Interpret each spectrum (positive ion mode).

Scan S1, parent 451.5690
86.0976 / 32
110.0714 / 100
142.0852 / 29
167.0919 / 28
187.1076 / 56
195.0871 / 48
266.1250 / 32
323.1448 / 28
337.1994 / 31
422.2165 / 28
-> By mass alone: 110.0714 C5H8N3+, 86.0976 C5H12N+. Possible markers: 110.0714 (histidine immonium), 86.0976 (leucine or isoleucine immonium). No formula scored well. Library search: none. Elutes at 186 s.

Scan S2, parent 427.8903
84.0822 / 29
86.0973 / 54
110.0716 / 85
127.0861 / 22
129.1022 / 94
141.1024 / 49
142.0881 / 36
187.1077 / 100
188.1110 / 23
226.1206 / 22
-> By mass alone: 110.0716 C5H8N3+, 86.0973 C5H12N+. Possible markers: 110.0716 (histidine immonium). No formula scored well. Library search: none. Elutes at 188 s.

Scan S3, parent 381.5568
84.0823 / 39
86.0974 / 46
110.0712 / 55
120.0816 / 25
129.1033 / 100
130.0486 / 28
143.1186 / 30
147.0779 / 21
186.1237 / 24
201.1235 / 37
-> By mass alone: 120.0816 C8H10N+, 110.0712 C5H8N3+, 86.0974 C5H12N+. Possible markers: 120.0816 (phenylalanine immonium), 110.0712 (histidine immonium), 86.0974 (leucine or isoleucine immonium). No formula scored well. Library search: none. Elutes at 185 s.

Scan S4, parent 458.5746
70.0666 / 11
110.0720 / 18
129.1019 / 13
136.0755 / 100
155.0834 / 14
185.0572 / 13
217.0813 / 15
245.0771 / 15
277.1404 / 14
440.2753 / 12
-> No formula scored well. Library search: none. Elutes at 182 s.

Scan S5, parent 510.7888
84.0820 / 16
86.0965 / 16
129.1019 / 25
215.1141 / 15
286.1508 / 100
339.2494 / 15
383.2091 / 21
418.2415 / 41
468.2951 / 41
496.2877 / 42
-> By mass alone: 86.0965 C5H12N+, 84.0820 C5H10N+. Possible markers: 86.0965 (leucine or isoleucine immonium), 84.0820 (lysine or pipecolate immonium). No formula scored well. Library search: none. Elutes at 190 s.

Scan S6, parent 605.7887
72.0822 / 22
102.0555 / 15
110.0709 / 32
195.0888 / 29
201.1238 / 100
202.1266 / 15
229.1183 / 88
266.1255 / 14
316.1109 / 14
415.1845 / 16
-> By mass alone: 102.0555 C4H8NO2+. No formula scored well. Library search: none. Elutes at 188 s.

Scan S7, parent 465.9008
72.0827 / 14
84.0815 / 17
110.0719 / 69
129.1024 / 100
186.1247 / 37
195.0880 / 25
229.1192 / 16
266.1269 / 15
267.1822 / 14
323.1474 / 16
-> By mass alone: 84.0815 C5H10N+. Possible markers: 84.0815 (lysine or pipecolate immonium). No formula scored well. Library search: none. Elutes at 184 s.

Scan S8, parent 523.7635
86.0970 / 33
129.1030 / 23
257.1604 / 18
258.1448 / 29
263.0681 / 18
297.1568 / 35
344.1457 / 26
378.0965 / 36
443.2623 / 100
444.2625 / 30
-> By mass alone: 86.0970 C5H12N+. Possible markers: 86.0970 (leucine or isoleucine immonium). No formula scored well. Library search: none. Elutes at 186 s.

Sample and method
Source given for the study: food metagenome
Acquired on: maXis
Sample: method: C18 reversed-phase UHPLC, maXis Impact, positive mode; extract: ethanol; material: beef
Project: Sytem wide MS class 2018 FoodOmics - Full
